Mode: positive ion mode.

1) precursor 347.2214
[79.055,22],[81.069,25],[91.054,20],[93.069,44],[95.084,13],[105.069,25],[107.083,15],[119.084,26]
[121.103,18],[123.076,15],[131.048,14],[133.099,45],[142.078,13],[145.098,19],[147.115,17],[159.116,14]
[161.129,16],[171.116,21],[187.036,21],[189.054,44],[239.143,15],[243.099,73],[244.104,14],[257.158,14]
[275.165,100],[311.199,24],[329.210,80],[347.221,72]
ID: The ion is C21H31O4+. Class: Steroids and steroid derivatives. Eluted at 7.2 min.
Assigned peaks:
- 79.055 C6H7+
- 81.069 C6H9+
- 91.054 C7H7+
- 93.069 C7H9+
- 95.084 C7H11+
- 105.069 C8H9+
- 119.084 C9H11+
- 131.048 C9H7O+
- 142.078 C11H10+•
- 147.115 C11H15+
- 159.116 C12H15+
- 171.116 C13H15+
- 189.054 C11H9O3+
- 311.199 C21H27O2+ loss of 2 H2O
- 329.210 C21H29O3+ loss of H2O
- 347.221 C21H31O4+ precursor
Possible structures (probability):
- 0.26 Tetrahydrocortisone, CC12CCC(O)CC1CCC1C2C(=O)CC2(C)C1CCC2(O)C(=O)CO as [M+H-H2O]+
- 0.06 17alpha-hydroxy-5alpha-pregnan-3,11,20-trione, CC(=O)C1(O)CCC2C3CCC4CC(=O)CCC4(C)C3C(=O)CC21C as [M+H]+
- 0.05 Corticosterone, CC12CCC(=O)C=C1CCC1C2C(O)CC2(C)C(C(=O)CO)CCC12 as [M+H]+
- 0.63 other

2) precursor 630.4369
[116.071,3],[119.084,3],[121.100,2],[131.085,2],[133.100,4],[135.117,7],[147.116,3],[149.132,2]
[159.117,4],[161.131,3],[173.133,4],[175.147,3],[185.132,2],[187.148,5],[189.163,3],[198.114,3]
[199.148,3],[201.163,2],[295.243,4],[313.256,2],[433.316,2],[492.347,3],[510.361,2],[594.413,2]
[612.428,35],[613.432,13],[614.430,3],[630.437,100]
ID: Tentative composition C37H60NO7+. This ion alone may not settle the call. Eluted at 7.3 min.

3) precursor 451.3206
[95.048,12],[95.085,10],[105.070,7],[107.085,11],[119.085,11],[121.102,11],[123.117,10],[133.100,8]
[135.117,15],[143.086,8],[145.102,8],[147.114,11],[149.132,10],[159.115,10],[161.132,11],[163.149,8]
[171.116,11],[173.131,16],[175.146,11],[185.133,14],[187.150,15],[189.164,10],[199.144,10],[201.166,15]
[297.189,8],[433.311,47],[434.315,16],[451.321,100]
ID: By mass alone: 173.131 C13H17+, 171.116 C13H15+, 161.132 C12H17+, 149.132 C11H17+, 135.117 C10H15+, 133.100 C10H13+, 123.117 C9H15+, 119.085 C9H11+, 107.085 C8H11+, 105.070 C8H9+, 95.085 C7H11+. Formula: undetermined. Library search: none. Eluted at 7.3 min.

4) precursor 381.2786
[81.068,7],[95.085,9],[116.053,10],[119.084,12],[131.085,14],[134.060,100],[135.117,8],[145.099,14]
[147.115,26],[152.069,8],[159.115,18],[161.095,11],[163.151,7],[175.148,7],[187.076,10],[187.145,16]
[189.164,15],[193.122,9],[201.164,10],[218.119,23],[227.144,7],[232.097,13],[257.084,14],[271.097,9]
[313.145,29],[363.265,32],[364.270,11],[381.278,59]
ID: Tentative composition C26H37O2+. May be an in-source fragment. Much of the strong signal is not assigned to this ion. Eluted at 7.3 min.

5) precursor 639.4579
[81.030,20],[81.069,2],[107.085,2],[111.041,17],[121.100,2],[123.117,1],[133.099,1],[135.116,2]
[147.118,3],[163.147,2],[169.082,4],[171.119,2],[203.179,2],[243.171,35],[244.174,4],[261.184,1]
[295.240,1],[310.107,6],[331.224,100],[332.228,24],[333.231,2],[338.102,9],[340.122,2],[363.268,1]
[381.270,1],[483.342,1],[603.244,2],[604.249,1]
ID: Tentative composition C38H64NaO6+. Eluted at 7.3 min.
Assigned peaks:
- 81.030 C3H6NaO+
- 111.041 C4H8NaO2+
- 243.171 C15H24NaO+

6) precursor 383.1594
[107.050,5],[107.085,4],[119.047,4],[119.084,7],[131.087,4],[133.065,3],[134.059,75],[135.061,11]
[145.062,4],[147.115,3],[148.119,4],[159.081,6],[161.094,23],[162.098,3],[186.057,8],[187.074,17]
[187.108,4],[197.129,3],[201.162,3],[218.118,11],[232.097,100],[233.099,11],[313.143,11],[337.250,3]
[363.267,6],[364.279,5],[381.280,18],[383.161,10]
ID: Likely formula C21H22N2O5 ([M+H]+, ion C21H23N2O5+). A better scan would help confirm this. Eluted at 7.3 min.
Assigned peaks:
- 119.084 C9H11+
- 134.059 C8H8NO+
- 161.094 C11H13O+
- 187.074 C12H11O2+
- 232.097 C13H14NO3+
- 313.143 C19H21O4+ loss of C2H2N2O
- 383.161 C21H23N2O5+ precursor

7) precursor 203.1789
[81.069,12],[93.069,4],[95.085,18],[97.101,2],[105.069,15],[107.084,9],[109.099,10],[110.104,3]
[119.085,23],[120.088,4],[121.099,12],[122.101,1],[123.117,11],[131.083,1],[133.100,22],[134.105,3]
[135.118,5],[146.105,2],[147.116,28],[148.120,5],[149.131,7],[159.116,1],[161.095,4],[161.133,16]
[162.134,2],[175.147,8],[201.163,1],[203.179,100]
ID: The ion is C15H23+. A better scan would help confirm this. Eluted at 7.4 min.
Assigned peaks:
- 81.069 C6H9+
- 93.069 C7H9+
- 95.085 C7H11+
- 97.101 C7H13+
- 105.069 C8H9+ loss of C7H14
- 107.084 C8H11+ loss of C7H12
- 119.085 C9H11+ loss of C6H12
- 133.100 C10H13+ loss of C5H10
- 147.116 C11H15+ loss of C4H8
- 149.131 C11H17+ loss of C4H6
- 159.116 C12H15+ loss of C3H8
- 161.133 C12H17+ loss of C3H6
- 175.147 C13H19+ loss of C2H4
- 203.179 C15H23+ precursor

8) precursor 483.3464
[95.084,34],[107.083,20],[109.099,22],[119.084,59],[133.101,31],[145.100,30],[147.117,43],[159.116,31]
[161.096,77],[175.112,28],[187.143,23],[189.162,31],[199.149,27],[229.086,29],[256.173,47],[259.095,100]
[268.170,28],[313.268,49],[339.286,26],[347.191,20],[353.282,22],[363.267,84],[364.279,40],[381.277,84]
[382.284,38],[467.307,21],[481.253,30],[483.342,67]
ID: Tentative composition C31H47O4+. Eluted at 7.4 min.
Assigned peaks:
- 95.084 C7H11+
- 119.084 C9H11+
- 133.101 C10H13+
- 145.100 C11H13+
- 159.116 C12H15+
- 161.096 C11H13O+
- 189.162 C14H21+
- 259.095 C15H15O4+
- 353.282 C25H37O+
- 363.267 C26H35O+
- 381.277 C26H37O2+
- 382.284 C26H38O2+•
- 483.342 C31H47O4+ precursor

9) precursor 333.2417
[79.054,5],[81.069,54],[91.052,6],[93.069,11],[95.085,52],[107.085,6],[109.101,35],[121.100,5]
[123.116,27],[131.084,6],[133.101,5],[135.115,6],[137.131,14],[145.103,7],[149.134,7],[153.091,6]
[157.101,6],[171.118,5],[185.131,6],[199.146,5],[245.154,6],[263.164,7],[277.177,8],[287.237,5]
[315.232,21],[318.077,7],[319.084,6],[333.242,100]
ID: Likely formula C21H32O3 ([M+H]+, ion C21H33O3+). Eluted at 7.5 min.
Assigned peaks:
- 79.054 C6H7+
- 81.069 C6H9+
- 93.069 C7H9+
- 95.085 C7H11+
- 107.085 C8H11+
- 109.101 C8H13+
- 121.100 C9H13+
- 123.116 C9H15+
- 131.084 C10H11+
- 133.101 C10H13+
- 153.091 C9H13O2+
- 157.101 C12H13+
- 185.131 C14H17+
- 287.237 C20H31O+ loss of CH2O2
- 333.242 C21H33O3+ precursor

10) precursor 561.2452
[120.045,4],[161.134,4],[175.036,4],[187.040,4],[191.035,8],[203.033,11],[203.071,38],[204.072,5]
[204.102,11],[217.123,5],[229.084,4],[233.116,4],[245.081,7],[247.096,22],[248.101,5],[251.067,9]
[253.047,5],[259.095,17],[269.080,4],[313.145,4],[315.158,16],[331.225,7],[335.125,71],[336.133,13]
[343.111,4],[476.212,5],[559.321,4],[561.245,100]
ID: Tentative composition C31H38NaO8+. A better scan would help confirm this. Eluted at 7.5 min.
Assigned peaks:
- 175.036 C8H8NaO3+
- 203.033 C11H7O4+
- 229.084 C14H13O3+
- 233.116 C14H17O3+
- 247.096 C14H15O4+
- 251.067 C14H12NaO3+
- 253.047 C13H10NaO4+
- 259.095 C15H15O4+
- 269.080 C16H13O4+
- 315.158 C19H23O4+
- 331.225 C21H31O3+
- 561.245 C31H38NaO8+ precursor

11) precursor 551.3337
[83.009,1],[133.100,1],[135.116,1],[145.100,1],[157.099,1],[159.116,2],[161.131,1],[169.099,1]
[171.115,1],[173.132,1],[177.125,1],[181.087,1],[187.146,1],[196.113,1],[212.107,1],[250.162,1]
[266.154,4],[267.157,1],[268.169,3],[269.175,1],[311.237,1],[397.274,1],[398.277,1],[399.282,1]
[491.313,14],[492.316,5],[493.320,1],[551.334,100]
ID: Likely formula C32H48O6 ([M+Na]+, ion C32H48NaO6+). Eluted at 7.5 min.
Assigned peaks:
- 133.100 C10H13+
- 135.116 C10H15+
- 145.100 C11H13+
- 159.116 C12H15+
- 161.131 C12H17+
- 171.115 C13H15+
- 173.132 C13H17+
- 177.125 C10H18NaO+
- 311.237 C22H31O+
- 551.334 C32H48NaO6+ precursor

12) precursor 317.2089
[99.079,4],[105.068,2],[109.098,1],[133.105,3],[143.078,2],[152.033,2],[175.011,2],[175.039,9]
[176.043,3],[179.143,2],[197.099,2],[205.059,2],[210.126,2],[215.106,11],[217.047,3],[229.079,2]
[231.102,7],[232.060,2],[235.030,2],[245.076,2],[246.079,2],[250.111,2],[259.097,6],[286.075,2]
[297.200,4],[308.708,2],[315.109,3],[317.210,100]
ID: Formula: undetermined. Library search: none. Eluted at 7.5 min.

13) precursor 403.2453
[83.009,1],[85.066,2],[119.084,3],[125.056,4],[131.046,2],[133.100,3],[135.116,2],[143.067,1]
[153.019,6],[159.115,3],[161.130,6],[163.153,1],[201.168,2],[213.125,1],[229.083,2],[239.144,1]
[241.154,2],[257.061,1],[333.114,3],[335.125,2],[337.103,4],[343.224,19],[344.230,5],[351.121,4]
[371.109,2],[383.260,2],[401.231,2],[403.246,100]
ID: The ion is C22H36NaO5+. A better scan would help confirm this. Eluted at 7.6 min.

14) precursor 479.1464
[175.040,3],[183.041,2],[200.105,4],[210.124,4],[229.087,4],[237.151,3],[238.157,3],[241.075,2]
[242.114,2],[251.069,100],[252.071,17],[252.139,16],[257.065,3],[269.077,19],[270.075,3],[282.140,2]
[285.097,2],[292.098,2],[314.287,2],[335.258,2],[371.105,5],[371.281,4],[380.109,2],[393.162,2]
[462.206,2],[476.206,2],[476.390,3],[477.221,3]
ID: Tentative composition C28H24NaO6+. A better scan would help confirm this. Eluted at 7.6 min.
Assigned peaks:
- 251.069 C16H11O3+
- 269.077 C14H14NaO4+
- 371.105 C27H15O2+

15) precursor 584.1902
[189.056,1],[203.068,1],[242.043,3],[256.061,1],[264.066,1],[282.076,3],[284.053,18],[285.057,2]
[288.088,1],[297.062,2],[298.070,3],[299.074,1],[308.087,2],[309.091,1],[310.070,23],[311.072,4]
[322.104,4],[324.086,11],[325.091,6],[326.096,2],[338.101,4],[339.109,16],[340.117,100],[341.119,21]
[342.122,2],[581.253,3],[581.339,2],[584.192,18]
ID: [M+H]+ of C33H29NO9; a weak lead is Cn1c2c(OC3c4c(ccc5ccc(=O)oc45)OC(C)(C)C3O)c(O)ccc2c(=O)c2c(O)cc3c(c21)C=CC(C)(C)O3 or something close to it. Class: Quinolines and derivatives. Eluted at 7.6 min.
Assigned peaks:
- 284.053 C15H10NO5+
- 310.070 C17H12NO5+
- 324.086 C18H14NO5+
- 325.091 C15H17O8+
- 339.109 C19H17NO5+•
- 340.117 C19H18NO5+
- 584.192 C33H30NO9+ precursor
Possible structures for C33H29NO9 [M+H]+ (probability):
- 0.41 Cn1c2c(OC3c4c(ccc5ccc(=O)oc45)OC(C)(C)C3O)c(O)ccc2c(=O)c2c(O)cc3c(c21)C=CC(C)(C)O3
- 0.59 other

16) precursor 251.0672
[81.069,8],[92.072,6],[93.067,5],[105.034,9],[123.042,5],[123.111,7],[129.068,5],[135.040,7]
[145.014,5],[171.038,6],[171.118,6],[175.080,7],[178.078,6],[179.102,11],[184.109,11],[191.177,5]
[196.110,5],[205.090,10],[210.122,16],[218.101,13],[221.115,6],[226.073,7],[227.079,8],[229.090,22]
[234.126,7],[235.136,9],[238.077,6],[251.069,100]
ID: By mass alone: 81.069 C6H9+. Formula: undetermined. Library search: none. Eluted at 7.6 min.

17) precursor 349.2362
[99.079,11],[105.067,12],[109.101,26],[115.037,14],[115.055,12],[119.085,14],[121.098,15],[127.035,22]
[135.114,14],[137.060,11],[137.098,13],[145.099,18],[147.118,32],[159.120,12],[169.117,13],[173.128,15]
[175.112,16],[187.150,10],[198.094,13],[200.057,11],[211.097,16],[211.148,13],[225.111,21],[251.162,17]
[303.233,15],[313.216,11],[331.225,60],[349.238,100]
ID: Likely formula C21H32O4 ([M+H]+, ion C21H33O4+). Eluted at 7.7 min.

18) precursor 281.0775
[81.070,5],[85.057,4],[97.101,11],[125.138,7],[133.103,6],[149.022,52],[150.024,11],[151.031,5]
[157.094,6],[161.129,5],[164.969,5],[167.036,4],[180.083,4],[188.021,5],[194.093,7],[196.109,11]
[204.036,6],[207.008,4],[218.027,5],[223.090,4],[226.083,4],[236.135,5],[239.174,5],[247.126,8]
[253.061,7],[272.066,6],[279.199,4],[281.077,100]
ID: Tentative composition C15H14NaO4+. Eluted at 7.7 min.

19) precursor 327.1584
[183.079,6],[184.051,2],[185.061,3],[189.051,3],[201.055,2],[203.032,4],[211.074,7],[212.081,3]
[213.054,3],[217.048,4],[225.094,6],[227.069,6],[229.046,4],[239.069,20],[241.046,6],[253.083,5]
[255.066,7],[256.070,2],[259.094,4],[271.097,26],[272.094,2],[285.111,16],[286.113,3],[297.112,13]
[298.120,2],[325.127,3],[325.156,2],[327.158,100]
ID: Likely formula C20H22O4 ([M+H]+, ion C20H23O4+). Eluted at 7.7 min.
Assigned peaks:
- 183.079 C13H11O+
- 201.055 C12H9O3+
- 203.032 C11H7O4+
- 211.074 C14H11O2+
- 213.054 C13H9O3+
- 217.048 C12H9O4+
- 227.069 C14H11O3+
- 239.069 C15H11O3+ loss of C5H12O
- 259.094 C15H15O4+ loss of C5H8
- 285.111 C17H17O4+ loss of C3H6
- 297.112 C18H17O4+ loss of C2H6
Possible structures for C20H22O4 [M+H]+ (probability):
- 0.29 Dentatin, C=CC(C)(C)c1c2c(c(OC)c3ccc(=O)oc13)C=CC(C)(C)O2
- 0.17 C=CC(C)(C)c1c(OC)c2c(c3ccc(=O)oc13)OC(C)(C)C=C2
- 0.54 other

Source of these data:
Species: Citrus sinensis
Mass spectrometer: maXis 4G
Preparation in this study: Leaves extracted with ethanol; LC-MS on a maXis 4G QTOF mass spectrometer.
Sample metadata: material: leaf; method: maXis 4G LC-MS; extract: ethanol
Dataset: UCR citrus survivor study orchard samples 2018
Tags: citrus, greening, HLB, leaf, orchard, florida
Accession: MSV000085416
